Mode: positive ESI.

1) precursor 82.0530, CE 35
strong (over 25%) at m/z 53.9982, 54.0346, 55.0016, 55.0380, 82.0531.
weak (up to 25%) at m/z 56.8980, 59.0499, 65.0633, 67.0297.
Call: Small ions: 67.0297 C3H3N2+, 54.0346 C3H4N+. No confident formula. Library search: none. Retention 141 s.

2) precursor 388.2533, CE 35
strong (over 25%) at m/z 89.0602 [C4H9O2+ (piece *CCOCCO)], 133.0858 [C6H13O3+ (piece *CCOCCOCCO)], 371.2268 [C16H35O9+].
weak (up to 25%) at m/z 58.0659, 87.0446 [C4H7O2+], 91.0546 [C7H7+], 91.8615, 130.0863, 177.1118 [C8H17O4+ (piece *CCOCCOCCOCCO)], 201.0373, 287.0446, 295.0741, 311.0511, 347.0802.
Call: [M+NH4]+ of C16H34O9, probably Octaethylene glycol, OCCOCCOCCOCCOCCOCCOCCOCCO. Class: Organooxygen compounds. (p = 0.87). Retention 143 s.
Chance of each structure for C16H34O9 [M+NH4]+: 0.87 Octaethylene glycol, OCCOCCOCCOCCOCCOCCOCCOCCO | 0.13 not listed

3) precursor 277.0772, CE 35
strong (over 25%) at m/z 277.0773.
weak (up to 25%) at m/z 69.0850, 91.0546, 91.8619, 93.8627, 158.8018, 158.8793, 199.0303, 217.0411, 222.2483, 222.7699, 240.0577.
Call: Best ion formula, uncertain: C18H14OP+. Another ion of the same compound would help confirm this. Retention 143 s.

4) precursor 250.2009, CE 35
strong (over 25%) at m/z 57.0342 [C3H5O+], 59.0499 [C3H7O+], 99.0807 [C6H11O+], 157.1223 [C9H17O2+], 233.1743 [C12H25O4+].
weak (up to 25%) at m/z 53.0029 [C3HO+], 81.0703 [C6H9+], 91.8621, 101.0600 [C5H9O2+], 101.0963 [C6H13O+], 115.0755 [C6H11O2+], 117.0911 [C6H13O2+], 195.8801, 227.0094.
Call: C12H28NO4+; most likely C12H24O4 as [M+NH4]+. No structure assigned. (p = 0.86). Retention 144 s.

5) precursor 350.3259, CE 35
strong (over 25%) at m/z 74.0970, 277.0772.
weak (up to 25%) at m/z 57.0706 [C4H9+], 59.0499 [C3H7O+], 71.0862 [C5H11+], 72.0814, 85.1017 [C6H13+], 89.0602, 117.0911, 151.0964, 279.0932.
Call: Best ion formula, uncertain: C19H44NO4+. (p = 0.81). Retention 144 s.

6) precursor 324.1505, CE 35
strong (over 25%) at m/z 279.0929 [C18H16OP+].
weak (up to 25%) at m/z 201.0461 [C12H10OP+], 219.0567.
Call: Best ion formula, uncertain: C20H23NOP+. (p = 0.59). Retention 146 s.

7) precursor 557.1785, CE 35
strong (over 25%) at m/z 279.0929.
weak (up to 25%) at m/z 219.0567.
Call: The ion is C36H31O2P2+. Retention 148 s.

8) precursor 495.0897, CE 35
strong (over 25%) at m/z 294.0520, 402.0741, 495.0884 [precursor].
weak (up to 25%) at m/z 184.0337 [C12H8S+•], 185.0414 [C12H9S+], 186.0491 [C12H10S+•], 217.1042, 219.0568, 260.0645 [C18H12S+•], 261.0726 [C18H13S+], 279.0927, 294.0697, 341.0107, 418.0509.
Call: Best ion formula, uncertain: C30H23OS3+. (p = 0.88). Retention 148 s.

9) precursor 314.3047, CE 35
strong (over 25%) at m/z 314.3051 [precursor].
weak (up to 25%) at m/z 57.0706 [C4H9+], 60.0815 [C3H10N+], 67.0549 [C5H7+], 69.0705 [C5H9+], 81.0705 [C6H9+], 91.8624, 95.0859 [C7H11+], 97.0651 [C6H9O+], 109.1014 [C8H13+], 121.1014 [C9H13+], 268.2632 [C17H34NO+], 269.0731, 269.2663.
Call: C19H40NO2+; most likely C19H40NO2 as [M]+. No structure assigned. (p = 0.81). Retention 149 s.

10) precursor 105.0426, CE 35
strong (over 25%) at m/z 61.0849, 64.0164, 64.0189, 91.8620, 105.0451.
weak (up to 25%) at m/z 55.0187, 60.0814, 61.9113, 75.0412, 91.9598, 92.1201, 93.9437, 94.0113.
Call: No confident formula. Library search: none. Retention 150 s.

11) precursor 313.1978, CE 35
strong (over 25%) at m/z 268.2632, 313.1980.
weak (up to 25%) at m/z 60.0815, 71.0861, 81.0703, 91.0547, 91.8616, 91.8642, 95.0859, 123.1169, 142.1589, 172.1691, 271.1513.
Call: The ion is C15H30NaO5+. Another ion of the same compound would help confirm this. Retention 156 s.

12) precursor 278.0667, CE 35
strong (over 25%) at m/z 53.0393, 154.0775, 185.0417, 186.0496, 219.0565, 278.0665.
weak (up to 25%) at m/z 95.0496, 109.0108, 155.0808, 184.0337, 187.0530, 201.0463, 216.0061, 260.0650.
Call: Small ions: 95.0496 C6H7O+, 53.0393 C4H5+. No confident formula. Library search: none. Retention 157 s.

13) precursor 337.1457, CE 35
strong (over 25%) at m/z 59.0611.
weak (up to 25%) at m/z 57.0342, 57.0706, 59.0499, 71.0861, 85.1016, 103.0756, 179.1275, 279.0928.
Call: Small ions: 85.1016 C6H13+, 71.0861 C5H11+, 59.0611 C2H7N2+, 59.0499 C3H7O+, 57.0706 C4H9+, 57.0342 C3H5O+. No confident formula. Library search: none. Retention 158 s.

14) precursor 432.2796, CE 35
strong (over 25%) at m/z 89.0602 [C4H9O2+ (piece *CCOCCO)], 133.0858 [C6H13O3+ (piece *CCOCCOCCO)], 415.2529 [C18H39O10+].
weak (up to 25%) at m/z 59.0497, 87.0445 [C4H7O2+], 130.0861, 131.0701 [C6H11O3+], 177.1120 [C8H17O4+ (piece *CCOCCOCCOCCO)], 221.1387, 242.8244, 324.3896, 369.0678, 371.2272, 400.0666.
Call: [M+NH4]+ of C18H38O10, probably Nonaethylene glycol, OCCOCCOCCOCCOCCOCCOCCOCCOCCO. Class: Organooxygen compounds. (p = 0.85). Retention 160 s.
Chance of each structure for C18H38O10 [M+NH4]+: 0.85 Nonaethylene glycol, OCCOCCOCCOCCOCCOCCOCCOCCOCCO | 0.15 not listed

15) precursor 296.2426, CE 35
strong (over 25%) at m/z 59.0499 [C3H7O+], 117.0912 [C6H13O2+], 251.1850 [C12H27O5+].
weak (up to 25%) at m/z 57.0342 [C3H5O+], 87.0445 [C4H7O2+], 135.1014, 175.1327, 279.0931.
Call: Best ion formula, uncertain: C14H34NO5+. (p = 0.71). Retention 160 s.
Chance of each structure for C14H30O5 [M+NH4]+: 0.27 CCOCC(C)OCC(C)OCC(C)OCC(C)O | 0.08 2-[2-[2-(2-ethoxypropoxy)propoxy]propoxy]propan-1-ol, CCOC(C)COC(C)COC(C)COC(C)CO | 0.03 CCOCCCOCCCOCCCOCCCO (in silico) | 0.62 not listed

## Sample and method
Acquired on: Thermo Q Exactive Orbitrap
Run type: blank
Data set: Metabolomic analysis of Axon Regeneration in Xenopus laevis Retina
